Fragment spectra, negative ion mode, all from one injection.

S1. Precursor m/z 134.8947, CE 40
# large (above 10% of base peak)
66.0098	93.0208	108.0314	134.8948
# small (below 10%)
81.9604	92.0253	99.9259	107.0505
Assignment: Not annotated. tR 7.9 min.

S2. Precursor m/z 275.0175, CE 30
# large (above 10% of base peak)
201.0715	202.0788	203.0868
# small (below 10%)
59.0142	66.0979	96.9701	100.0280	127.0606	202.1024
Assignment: The ion is C6H12O10P-. Some main peaks are unassigned, so the spectrum may be mixed. The spectrum may be mixed. tR 8.0 min.

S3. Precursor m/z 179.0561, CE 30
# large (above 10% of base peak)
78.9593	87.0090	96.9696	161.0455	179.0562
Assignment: Ion C6H11O6-, likely [M-H]- of C6H12O6; structure open. tR 8.0 min.
Fragment ions: 87.0090 C3H3O3- | 161.0455 C6H9O5- | 179.0562 C6H11O6- (precursor)
Candidates for C6H12O6 [M-H]-, with the chance of each: 5% 3-deoxy-arabino-hexonic acid, O=C(O)C(O)CC(O)C(O)CO | 5% myo-Inositol, OC1C(O)C(O)C(O)C(O)C1O | 4% 3-(2,3-dihydroxypropoxy)-2-hydroxypropanoic acid, O=C(O)C(O)COCC(O)CO (in silico) | 86% not listed

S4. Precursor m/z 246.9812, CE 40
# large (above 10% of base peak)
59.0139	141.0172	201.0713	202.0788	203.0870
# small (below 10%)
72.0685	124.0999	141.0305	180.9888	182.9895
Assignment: No confident match or formula. tR 8.0 min.

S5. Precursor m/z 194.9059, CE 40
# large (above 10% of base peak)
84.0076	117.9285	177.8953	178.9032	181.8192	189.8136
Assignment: Reads as inorganic or metal-containing ion. tR 8.0 min.

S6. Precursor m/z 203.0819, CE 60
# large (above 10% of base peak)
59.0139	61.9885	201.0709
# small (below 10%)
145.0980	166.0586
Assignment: Small ions: 59.0139 C2H3O2-. The spectrum may be mixed. tR 8.0 min.

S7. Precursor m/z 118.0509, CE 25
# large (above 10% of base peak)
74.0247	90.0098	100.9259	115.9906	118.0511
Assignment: Ion C4H8NO3-, likely [M-H]- of C4H9NO3; structure open. The spectrum may be mixed. tR 8.0 min.

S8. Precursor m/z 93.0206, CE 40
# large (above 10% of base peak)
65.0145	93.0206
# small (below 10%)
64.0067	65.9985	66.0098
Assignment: Ion C3HN4-, likely [M-H]- of C3H2N4; structure open. tR 8.0 min.

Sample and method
Instrument: Thermo Orbitrap Exploris 120
Run type: pooled QC
This injection: chromatography: HILIC; Atlantis Premier BEH Z-HILIC Column (2.1 × 100 mm, 1.7 μm); material: Tumor cells
Dataset: Metabolic Flux Analysis of Glycolysis and the Pentose Phosphate Pathway Using U-¹³C-Glucose Stable Isotope Tracing in Wild-type and sgTIGAR HT-29 Cl.16E Cells
Accession: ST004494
